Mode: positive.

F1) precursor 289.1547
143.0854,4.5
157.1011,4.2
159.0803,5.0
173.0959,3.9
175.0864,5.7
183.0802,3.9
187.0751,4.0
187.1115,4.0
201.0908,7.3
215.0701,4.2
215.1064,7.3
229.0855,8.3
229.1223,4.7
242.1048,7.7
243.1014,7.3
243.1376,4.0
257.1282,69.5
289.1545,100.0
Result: Likely formula C16H20N2O3 ([M+H]+, ion C16H21N2O3+). RT 234 s.
Fragment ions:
- 289.1545 = C16H21N2O3+ (precursor)
- 257.1282 = C15H17N2O2+ (loss of CH4O)
- 243.1014 = C15H15O3+ (loss of CH6N2)
- 242.1048 = C14H14N2O2+•
- 229.1223 = C15H17O2+ (loss of CH4N2O)
- 229.0855 = C14H13O3+ (loss of C2H8N2)
- 215.1064 = C14H15O2+ (loss of C2H6N2O)
- 215.0701 = C13H11O3+ (loss of C3H10N2)
- 201.0908 = C13H13O2+ (loss of C3H8N2O)
- 187.1115 = C13H15O+
- 187.0751 = C12H11O2+
- 183.0802 = C13H11O+
- 175.0864 = C10H11N2O+
- 173.0959 = C12H13O+
- 159.0803 = C11H11O+
- 157.1011 = C12H13+
- 143.0854 = C11H11+
Chance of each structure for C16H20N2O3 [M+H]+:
- COC(=O)c1ccc(C)cc1C1=NC(C)(C(C)C)C(=O)N1 (0.06)
- Imazamethabenz methyl (meta), COC(=O)c1cc(C)ccc1C1=NC(C)(C(C)C)C(=O)N1 (0.04)
- not listed (0.90)

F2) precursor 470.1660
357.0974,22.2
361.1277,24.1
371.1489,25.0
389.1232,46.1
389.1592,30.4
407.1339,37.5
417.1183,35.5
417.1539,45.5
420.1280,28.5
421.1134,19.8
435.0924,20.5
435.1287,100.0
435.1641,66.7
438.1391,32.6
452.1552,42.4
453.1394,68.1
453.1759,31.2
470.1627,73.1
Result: Best ion formula, uncertain: C21H28NO11+. RT 237 s.
Fragment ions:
- 470.1627 = C21H28NO11+ (precursor)
- 453.1394 = C21H25O11+ (loss of NH3)
- 452.1552 = C21H26NO10+ (loss of H2O)
- 438.1391 = C20H24NO10+ (loss of CH4O)
- 435.1287 = C21H23O10+ (loss of H2O + NH3)
- 421.1134 = C20H21O10+ (loss of CH7NO)
- 420.1280 = C20H22NO9+ (loss of CH6O2)
- 417.1183 = C21H21O9+ (loss of 2 H2O + NH3)
- 407.1339 = C20H23O9+ (loss of CH5NO2)
- 389.1232 = C20H21O8+ (loss of CH7NO3)
- 361.1277 = C19H21O7+

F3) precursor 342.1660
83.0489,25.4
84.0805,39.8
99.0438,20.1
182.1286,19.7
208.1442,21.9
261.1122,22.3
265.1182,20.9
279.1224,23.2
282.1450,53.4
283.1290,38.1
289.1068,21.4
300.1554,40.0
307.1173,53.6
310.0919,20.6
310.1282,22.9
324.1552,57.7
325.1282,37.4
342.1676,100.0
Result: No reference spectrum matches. No formula scored well. Losses from the precursor: H2O to 324.1552, C2H2O to 300.1554, C2H4O2 to 282.1450. Low-mass fragments fit 99.0438 C5H7O2+, 84.0805 C5H10N+, 83.0489 C5H7O+. Commonly read as 84.0805 (lysine or pipecolate immonium), though other structures fit. RT 233 s.

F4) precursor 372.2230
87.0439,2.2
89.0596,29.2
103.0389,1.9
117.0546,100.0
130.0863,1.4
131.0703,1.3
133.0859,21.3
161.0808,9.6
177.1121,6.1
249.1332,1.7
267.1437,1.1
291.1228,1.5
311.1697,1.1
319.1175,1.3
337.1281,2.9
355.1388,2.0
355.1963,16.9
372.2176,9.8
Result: [M+NH4]+ of C15H30O9, probably COC(=O)COCCOCCOCCOCCOCCOCCO. Likely class: Carboxylic acids and derivatives. RT 227 s.
Fragment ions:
- 355.1963 = C15H31O9+ (loss of NH3)
- 177.1121 = C8H17O4+ from *CCOCCOCCOCCO
- 161.0808 = C7H13O4+
- 133.0859 = C6H13O3+ from *CCOCCOCCO
- 117.0546 = C5H9O3+
- 89.0596 = C4H9O2+ from *CCOCCO
Chance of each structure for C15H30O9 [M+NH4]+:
- COC(=O)COCCOCCOCCOCCOCCOCCO (0.73)
- O=C(O)CCOCCOCCOCCOCCOCCOCCO (0.05)
- not listed (0.22)

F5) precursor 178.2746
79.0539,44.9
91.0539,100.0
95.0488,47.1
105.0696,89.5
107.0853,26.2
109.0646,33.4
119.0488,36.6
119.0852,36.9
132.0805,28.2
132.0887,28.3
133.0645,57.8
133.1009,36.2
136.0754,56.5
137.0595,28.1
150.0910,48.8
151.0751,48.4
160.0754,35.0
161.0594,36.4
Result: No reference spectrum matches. No formula scored well. RT 247 s.

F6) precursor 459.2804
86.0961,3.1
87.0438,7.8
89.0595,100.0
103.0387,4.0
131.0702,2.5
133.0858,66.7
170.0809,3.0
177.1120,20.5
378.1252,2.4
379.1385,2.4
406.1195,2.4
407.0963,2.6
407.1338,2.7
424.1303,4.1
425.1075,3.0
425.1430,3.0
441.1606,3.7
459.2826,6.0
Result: [M+H]+ of C20H42O11, probably decaethylene glycol, OCCOCCOCCOCCOCCOCCOCCOCCOCCOCCO. Likely class: Organooxygen compounds. RT 221 s.
Fragment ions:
- 459.2826 = C20H43O11+ (precursor)
- 177.1120 = C8H17O4+ from *CCOCCOCCOCCO
- 133.0858 = C6H13O3+ from *CCOCCOCCO
- 89.0595 = C4H9O2+ from *CCOCCO
- 87.0438 = C4H7O2+
Chance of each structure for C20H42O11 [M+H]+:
- decaethylene glycol, OCCOCCOCCOCCOCCOCCOCCOCCOCCOCCO (0.88)
- not listed (0.12)

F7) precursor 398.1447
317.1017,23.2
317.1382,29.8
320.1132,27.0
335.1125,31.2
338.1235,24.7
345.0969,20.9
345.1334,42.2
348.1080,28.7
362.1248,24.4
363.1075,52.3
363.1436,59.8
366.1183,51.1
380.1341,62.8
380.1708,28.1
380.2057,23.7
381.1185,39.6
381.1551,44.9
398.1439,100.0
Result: Best ion formula, uncertain: C18H24NO9+. RT 232 s.
Fragment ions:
- 398.1439 = C18H24NO9+ (precursor)
- 381.1185 = C18H21O9+ (loss of NH3)
- 380.1341 = C18H22NO8+ (loss of H2O)
- 366.1183 = C17H20NO8+ (loss of CH4O)
- 363.1075 = C18H19O8+ (loss of H2O + NH3)
- 348.1080 = C17H18NO7+ (loss of CH6O2)
- 345.0969 = C18H17O7+ (loss of 2 H2O + NH3)
- 338.1235 = C16H20NO7+ (loss of C2H4O2)
- 335.1125 = C17H19O7+ (loss of CH5NO2)
- 320.1132 = C16H18NO6+ (loss of C2H6O3)
- 317.1017 = C17H17O6+ (loss of CH7NO3)

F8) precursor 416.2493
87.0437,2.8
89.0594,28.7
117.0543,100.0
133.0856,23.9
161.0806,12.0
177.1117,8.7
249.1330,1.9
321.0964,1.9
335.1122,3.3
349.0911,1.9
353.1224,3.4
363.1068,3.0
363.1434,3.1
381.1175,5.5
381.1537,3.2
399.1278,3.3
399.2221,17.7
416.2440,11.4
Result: Tentatively COC(=O)COCCOCCOCCOCCOCCOCCOCCO or a related isomer (C17H34O10, [M+NH4]+). Likely class: Carboxylic acids and derivatives. RT 241 s.
Fragment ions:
- 416.2440 = C17H38NO10+ (precursor)
- 399.2221 = C17H35O10+ (loss of NH3)
- 177.1117 = C8H17O4+
- 161.0806 = C7H13O4+
- 133.0856 = C6H13O3+
- 117.0543 = C5H9O3+
- 89.0594 = C4H9O2+
Chance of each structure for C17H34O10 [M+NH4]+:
- COC(=O)COCCOCCOCCOCCOCCOCCOCCO (0.38)
- not listed (0.62)

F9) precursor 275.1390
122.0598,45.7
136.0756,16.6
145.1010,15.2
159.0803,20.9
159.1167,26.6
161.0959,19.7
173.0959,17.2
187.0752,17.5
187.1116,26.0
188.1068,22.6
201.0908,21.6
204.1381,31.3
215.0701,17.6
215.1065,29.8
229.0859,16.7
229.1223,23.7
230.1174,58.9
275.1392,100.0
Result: Best ion formula, uncertain: C15H19N2O3+. RT 241 s.
Fragment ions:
- 275.1392 = C15H19N2O3+ (precursor)
- 230.1174 = C14H16NO2+ (loss of CH3NO)
- 229.0859 = C14H13O3+ (loss of CH6N2)
- 215.1065 = C14H15O2+ (loss of CH4N2O)
- 215.0701 = C13H11O3+ (loss of C2H8N2)
- 204.1381 = C13H18NO+ (loss of C2HNO2)
- 201.0908 = C13H13O2+ (loss of C2H6N2O)
- 188.1068 = C12H14NO+ (loss of C3H5NO2)
- 187.1116 = C13H15O+ (loss of C2H4N2O2)
- 187.0752 = C12H11O2+ (loss of C3H8N2O)
- 173.0959 = C12H13O+
- 161.0959 = C11H13O+
- 159.1167 = C12H15+
- 159.0803 = C11H11O+
- 145.1010 = C11H13+
- 136.0756 = C8H10NO+
- 122.0598 = C7H8NO+

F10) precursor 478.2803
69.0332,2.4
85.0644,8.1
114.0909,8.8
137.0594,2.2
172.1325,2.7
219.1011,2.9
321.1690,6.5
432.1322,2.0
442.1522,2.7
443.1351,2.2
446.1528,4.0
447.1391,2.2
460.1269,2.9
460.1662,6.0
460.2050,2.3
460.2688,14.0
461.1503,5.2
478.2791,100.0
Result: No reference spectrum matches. Ranked ion formulas (unconfirmed): C26H40NO7+ (score 0.91, explains 55%). Top candidate: [M+H]+ of C26H39NO7. Assuming C26H40NO7+: fragment formulas: 460.2688 C26H38NO6+, 321.1690 C18H25O5+, 219.1011 C13H15O3+, 172.1325 C9H18NO2+, 137.0594 C8H9O2+, 114.0909 C6H12NO+, 85.0644 C5H9O+, 69.0332 C4H5O+. Losses from the precursor: H2O to 460.2688. RT 227 s.

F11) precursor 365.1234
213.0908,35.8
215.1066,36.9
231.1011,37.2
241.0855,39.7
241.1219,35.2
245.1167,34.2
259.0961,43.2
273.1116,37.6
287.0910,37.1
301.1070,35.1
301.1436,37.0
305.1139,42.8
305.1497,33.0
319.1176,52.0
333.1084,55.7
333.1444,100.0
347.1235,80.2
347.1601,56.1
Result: Likely formula C18H20O8 ([M+H]+, ion C18H21O8+). A better scan would help confirm this. RT 243 s.
Fragment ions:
- 319.1176 = C17H19O6+ (loss of CH2O2)
- 301.1070 = C17H17O5+ (loss of CH2O2 + H2O)
- 287.0910 = C16H15O5+ (loss of C2H6O3)
- 273.1116 = C16H17O4+ (loss of C2H4O4)
- 259.0961 = C15H15O4+
- 245.1167 = C15H17O3+
- 241.1219 = C16H17O2+
- 241.0855 = C15H13O3+
- 231.1011 = C14H15O3+
- 215.1066 = C14H15O2+
- 213.0908 = C14H13O2+

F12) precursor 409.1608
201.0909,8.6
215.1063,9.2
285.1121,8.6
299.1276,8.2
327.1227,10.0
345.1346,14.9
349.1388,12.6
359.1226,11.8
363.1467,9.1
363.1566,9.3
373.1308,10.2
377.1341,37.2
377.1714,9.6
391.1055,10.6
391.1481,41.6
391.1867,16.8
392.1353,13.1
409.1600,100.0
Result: Likely formula C19H24N2O8 ([M+H]+, ion C19H25N2O8+). RT 226 s.
Fragment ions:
- 409.1600 = C19H25N2O8+ (precursor)
- 377.1341 = C18H21N2O7+ (loss of CH4O)
- 359.1226 = C18H19N2O6+ (loss of CH6O2)
- 349.1388 = C17H21N2O6+ (loss of C2H4O2)
- 299.1276 = C18H19O4+
- 285.1121 = C17H17O4+
- 215.1063 = C14H15O2+
- 201.0909 = C13H13O2+

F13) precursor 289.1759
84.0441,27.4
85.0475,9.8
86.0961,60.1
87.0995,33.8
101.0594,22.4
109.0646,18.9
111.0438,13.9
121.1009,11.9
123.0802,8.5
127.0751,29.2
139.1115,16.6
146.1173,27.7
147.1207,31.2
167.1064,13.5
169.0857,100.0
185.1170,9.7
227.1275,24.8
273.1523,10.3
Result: Likely formula C13H24N2O5 ([M+H]+, ion C13H25N2O5+). A better scan would help confirm this. RT 225 s.
Fragment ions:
- 227.1275 = C12H19O4+ (loss of CH6N2O)
- 185.1170 = C10H17O3+
- 169.0857 = C9H13O3+
- 167.1064 = C10H15O2+
- 146.1173 = C7H16NO2+
- 139.1115 = C9H15O+
- 127.0751 = C7H11O2+
- 123.0802 = C8H11O+
- 121.1009 = C9H13+
- 111.0438 = C6H7O2+
- 109.0646 = C7H9O+
- 101.0594 = C5H9O2+
- 86.0961 = C5H12N+
- 84.0441 = C4H6NO+
Chance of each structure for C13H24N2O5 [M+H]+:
- COC(=O)C(N)CCC(=O)NC(CC(C)C)C(=O)OC (in silico) (0.12)
- not listed (0.88)

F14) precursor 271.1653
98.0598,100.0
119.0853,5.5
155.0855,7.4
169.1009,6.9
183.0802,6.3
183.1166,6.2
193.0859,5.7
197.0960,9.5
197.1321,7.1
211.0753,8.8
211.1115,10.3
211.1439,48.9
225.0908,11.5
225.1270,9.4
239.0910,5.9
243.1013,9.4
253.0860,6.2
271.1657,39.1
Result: Best ion formula, uncertain: C13H23N2O4+. Another ion of the same compound would help confirm this. RT 231 s.
Fragment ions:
- 271.1657 = C13H23N2O4+ (precursor)
- 211.1439 = C11H19N2O2+ (loss of C2H4O2)
- 193.0859 = C11H13O3+ (loss of C2H10N2O)
- 155.0855 = C12H11+
- 119.0853 = C9H11+
- 98.0598 = C5H8NO+

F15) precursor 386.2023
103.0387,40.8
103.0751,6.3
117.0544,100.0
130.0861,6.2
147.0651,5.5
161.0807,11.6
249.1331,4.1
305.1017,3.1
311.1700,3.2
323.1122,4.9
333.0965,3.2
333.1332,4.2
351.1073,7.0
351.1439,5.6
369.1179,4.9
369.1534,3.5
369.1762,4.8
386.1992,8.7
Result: Tentatively COC(=O)COCCOCCOCCOCCOCCOCC(=O)O or a related isomer (C15H28O10, [M+NH4]+). Likely class: Carboxylic acids and derivatives. RT 236 s.
Fragment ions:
- 386.1992 = C15H32NO10+ (precursor)
- 249.1331 = C11H21O6+
- 161.0807 = C7H13O4+
- 147.0651 = C6H11O4+
- 117.0544 = C5H9O3+
- 103.0751 = C5H11O2+
- 103.0387 = C4H7O3+
Chance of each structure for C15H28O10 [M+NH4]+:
- COC(=O)COCCOCCOCCOCCOCCOCC(=O)O (0.27)
- not listed (0.73)

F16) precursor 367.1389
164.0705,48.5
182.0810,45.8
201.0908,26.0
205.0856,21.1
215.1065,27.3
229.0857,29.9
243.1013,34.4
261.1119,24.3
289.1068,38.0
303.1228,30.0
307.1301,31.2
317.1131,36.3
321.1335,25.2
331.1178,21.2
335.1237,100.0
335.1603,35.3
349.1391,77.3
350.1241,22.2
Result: Likely formula C18H22O8 ([M+H]+, ion C18H23O8+). RT 241 s.
Fragment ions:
- 331.1178 = C18H19O6+ (loss of 2 H2O)
- 321.1335 = C17H21O6+ (loss of CH2O2)
- 303.1228 = C17H19O5+ (loss of CH2O2 + H2O)
- 289.1068 = C16H17O5+ (loss of C2H6O3)
- 261.1119 = C15H17O4+
- 243.1013 = C15H15O3+
- 229.0857 = C14H13O3+
- 215.1065 = C14H15O2+
- 205.0856 = C12H13O3+
- 201.0908 = C13H13O2+

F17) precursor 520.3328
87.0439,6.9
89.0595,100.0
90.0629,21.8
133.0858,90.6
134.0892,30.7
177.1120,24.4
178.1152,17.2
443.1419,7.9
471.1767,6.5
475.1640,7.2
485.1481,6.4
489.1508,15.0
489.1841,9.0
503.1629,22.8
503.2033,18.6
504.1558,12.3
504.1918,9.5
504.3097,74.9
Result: [M+NH4]+ of C22H46O12, probably undecaethylene glycol, OCCOCCOCCOCCOCCOCCOCCOCCOCCOCCOCCO. Likely class: Organooxygen compounds. RT 232 s.
Fragment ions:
- 177.1120 = C8H17O4+ from *CCOCCOCCOCCO
- 133.0858 = C6H13O3+ from *CCOCCOCCO
- 89.0595 = C4H9O2+ from *CCOCCO
- 87.0439 = C4H7O2+
Chance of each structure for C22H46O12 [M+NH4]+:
- undecaethylene glycol, OCCOCCOCCOCCOCCOCCOCCOCCOCCOCCOCCO (0.85)
- CCOC(O)COCCOCCOCCOCCOCCOCCOCCOCCOCCO (0.06)
- not listed (0.09)

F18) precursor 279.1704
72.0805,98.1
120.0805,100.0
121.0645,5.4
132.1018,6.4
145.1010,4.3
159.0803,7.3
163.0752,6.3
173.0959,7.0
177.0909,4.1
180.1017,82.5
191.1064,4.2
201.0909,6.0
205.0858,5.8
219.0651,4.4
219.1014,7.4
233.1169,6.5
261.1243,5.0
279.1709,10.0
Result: Tentatively COC(=O)C(Cc1ccccc1)NC(=O)C(N)C(C)C or a related isomer (C15H22N2O3, [M+H]+). Likely class: Carboxylic acids and derivatives. RT 245 s.
Fragment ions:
- 279.1709 = C15H23N2O3+ (precursor)
- 233.1169 = C14H17O3+ (loss of CH6N2)
- 219.1014 = C13H15O3+ (loss of C2H8N2)
- 205.0858 = C12H13O3+ (loss of C3H10N2)
- 201.0909 = C13H13O2+ (loss of C2H10N2O)
- 191.1064 = C12H15O2+ (loss of C3H8N2O)
- 180.1017 = C10H14NO2+ (loss of C5H9NO)
- 177.0909 = C11H13O2+
- 173.0959 = C12H13O+
- 163.0752 = C10H11O2+
- 159.0803 = C11H11O+
- 145.1010 = C11H13+
- 132.1018 = C6H14NO2+
- 121.0645 = C8H9O+
- 120.0805 = C8H10N+
- 72.0805 = C4H10N+
Chance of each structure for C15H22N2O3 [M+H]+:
- COC(=O)C(Cc1ccccc1)NC(=O)C(N)C(C)C (0.56)
- methyl 2-(2-aminopentanoylamino)-3-phenylpropanoate, CCCC(N)C(=O)NC(Cc1ccccc1)C(=O)OC (0.08)
- not listed (0.36)

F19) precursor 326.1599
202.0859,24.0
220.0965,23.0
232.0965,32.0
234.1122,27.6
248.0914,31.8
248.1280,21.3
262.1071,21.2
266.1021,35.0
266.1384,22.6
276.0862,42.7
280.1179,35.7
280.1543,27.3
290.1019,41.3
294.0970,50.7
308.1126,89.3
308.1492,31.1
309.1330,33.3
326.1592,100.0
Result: Likely formula C16H23NO6 ([M+H]+, ion C16H24NO6+). Likely class: Carboxylic acids and derivatives. RT 218 s.
Fragment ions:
- 326.1592 = C16H24NO6+ (precursor)
- 309.1330 = C16H21O6+ (loss of NH3)
- 308.1492 = C16H22NO5+ (loss of H2O)
- 280.1543 = C15H22NO4+ (loss of CH2O2)
- 280.1179 = C14H18NO5+ (loss of C2H6O)
- 266.1384 = C14H20NO4+ (loss of C2H4O2)
- 266.1021 = C13H16NO5+ (loss of C3H8O)
- 262.1071 = C14H16NO4+ (loss of C2H8O2)
- 248.1280 = C14H18NO3+ (loss of C2H6O3)
- 248.0914 = C13H14NO4+ (loss of C3H10O2)
- 234.1122 = C13H16NO3+ (loss of C3H8O3)
- 232.0965 = C13H14NO3+ (loss of C3H10O3)
- 220.0965 = C12H14NO3+

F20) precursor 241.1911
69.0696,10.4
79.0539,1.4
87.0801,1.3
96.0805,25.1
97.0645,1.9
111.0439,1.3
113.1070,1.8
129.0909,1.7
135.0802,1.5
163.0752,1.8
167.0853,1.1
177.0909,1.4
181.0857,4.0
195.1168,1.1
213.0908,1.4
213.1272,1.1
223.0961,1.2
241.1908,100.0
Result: Best ion formula, uncertain: C13H25N2O2+. RT 220 s.
Fragment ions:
- 241.1908 = C13H25N2O2+ (precursor)
- 129.0909 = C7H13O2+
- 113.1070 = C6H13N2+
- 111.0439 = C6H7O2+
- 97.0645 = C6H9O+
- 96.0805 = C6H10N+
- 87.0801 = C5H11O+
- 79.0539 = C6H7+
- 69.0696 = C5H9+

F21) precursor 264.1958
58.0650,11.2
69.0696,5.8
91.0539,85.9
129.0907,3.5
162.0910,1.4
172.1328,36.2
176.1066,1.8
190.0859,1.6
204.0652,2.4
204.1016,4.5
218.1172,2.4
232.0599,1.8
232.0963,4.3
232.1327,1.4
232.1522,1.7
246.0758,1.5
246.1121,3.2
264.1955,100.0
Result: Likely formula C16H26NO2 ([M]+, ion C16H26NO2+). RT 246 s.
Fragment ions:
- 264.1955 = C16H26NO2+ (precursor)
- 172.1328 = C9H18NO2+ (loss of C7H8)
- 129.0907 = C7H13O2+
- 91.0539 = C7H7+
- 69.0696 = C5H9+
- 58.0650 = C3H8N+
Chance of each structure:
- COC(=O)CCCCC[N+](C)(C)Cc1ccccc1 as [M]+ (in silico) (0.21)
- methyl 6-[benzyl(ethyl)amino]hexanoate, CCN(CCCCCC(=O)OC)Cc1ccccc1 as [M+H]+ (0.09)
- not listed (0.70)

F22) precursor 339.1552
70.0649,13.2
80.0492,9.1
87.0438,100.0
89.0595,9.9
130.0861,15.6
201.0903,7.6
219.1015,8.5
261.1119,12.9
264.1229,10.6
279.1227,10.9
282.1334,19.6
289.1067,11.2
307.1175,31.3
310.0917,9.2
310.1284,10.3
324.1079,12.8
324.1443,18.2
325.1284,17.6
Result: Composition C16H23N2O6+; not identified further. A better scan would help confirm this. RT 226 s.
Fragment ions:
- 310.1284 = C15H20NO6+ (loss of CH3N)
- 282.1334 = C14H20NO5+ (loss of C2H3NO)
- 279.1227 = C15H19O5+ (loss of CH4N2O)
- 264.1229 = C14H18NO4+ (loss of C2H5NO2)
- 261.1119 = C15H17O4+ (loss of CH6N2O2)
- 219.1015 = C13H15O3+
- 201.0903 = C13H13O2+
- 130.0861 = C6H12NO2+
- 89.0595 = C4H9O2+
- 87.0438 = C4H7O2+
- 80.0492 = C5H6N+
- 70.0649 = C4H8N+
Chance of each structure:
- Pyriferine b, C=C1CCC(OC)C(=O)C1=C(O)C1(C)NC(=O)CCC(N)C(=O)O1 as [M+H]+ (0.42)
- Pyriferine A, COC1CCC(C)(O)C(=C(O)C2(C)NC(=O)CCC(N)C(=O)O2)C1=O as [M+H-H2O]+ (0.09)
- not listed (0.49)

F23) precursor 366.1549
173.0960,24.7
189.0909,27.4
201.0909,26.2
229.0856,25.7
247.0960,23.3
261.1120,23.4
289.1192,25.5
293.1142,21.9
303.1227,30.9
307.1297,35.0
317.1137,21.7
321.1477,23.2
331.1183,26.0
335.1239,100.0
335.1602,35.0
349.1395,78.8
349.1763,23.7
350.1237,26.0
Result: Best ion formula, uncertain: C18H24NO7+. RT 222 s.
Fragment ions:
- 350.1237 = C17H20NO7+ (loss of CH4)
- 303.1227 = C17H19O5+ (loss of CH5NO2)
- 261.1120 = C15H17O4+
- 247.0960 = C14H15O4+
- 229.0856 = C14H13O3+
- 201.0909 = C13H13O2+
- 189.0909 = C12H13O2+
- 173.0960 = C12H13O+

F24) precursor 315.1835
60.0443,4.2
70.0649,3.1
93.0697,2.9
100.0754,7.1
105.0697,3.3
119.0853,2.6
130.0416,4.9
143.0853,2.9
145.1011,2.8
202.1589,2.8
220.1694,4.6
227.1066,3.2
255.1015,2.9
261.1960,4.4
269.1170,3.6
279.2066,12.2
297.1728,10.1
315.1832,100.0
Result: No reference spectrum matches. Ranked ion formulas (unconfirmed): C16H28ClN2O2+ (score 0.19, explains 100%). Losses from the precursor: H2O to 297.1728, HCl to 279.2066. Low-mass fragments fit 145.1011 C11H13+, 143.0853 C11H11+, 119.0853 C9H11+, 105.0697 C8H9+, 100.0754 C5H10NO+, 93.0697 C7H9+, 70.0649 C4H8N+, 60.0443 C2H6NO+. Commonly read as 70.0649 (proline immonium), though other structures fit. RT 219 s.

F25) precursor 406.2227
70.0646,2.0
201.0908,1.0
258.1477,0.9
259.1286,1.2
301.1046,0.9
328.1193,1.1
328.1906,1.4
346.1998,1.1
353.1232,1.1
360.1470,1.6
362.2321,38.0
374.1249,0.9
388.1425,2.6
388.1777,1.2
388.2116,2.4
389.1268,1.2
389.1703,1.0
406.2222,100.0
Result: Likely formula C22H31NO6 ([M+H]+, ion C22H32NO6+). RT 236 s.
Fragment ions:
- 406.2222 = C22H32NO6+ (precursor)
- 388.2116 = C22H30NO5+ (loss of H2O)
- 362.2321 = C21H32NO4+ (loss of CO2)
- 70.0646 = C4H8N+

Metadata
Mass spectrometer: Orbitrap Fusion Lumos
Sample: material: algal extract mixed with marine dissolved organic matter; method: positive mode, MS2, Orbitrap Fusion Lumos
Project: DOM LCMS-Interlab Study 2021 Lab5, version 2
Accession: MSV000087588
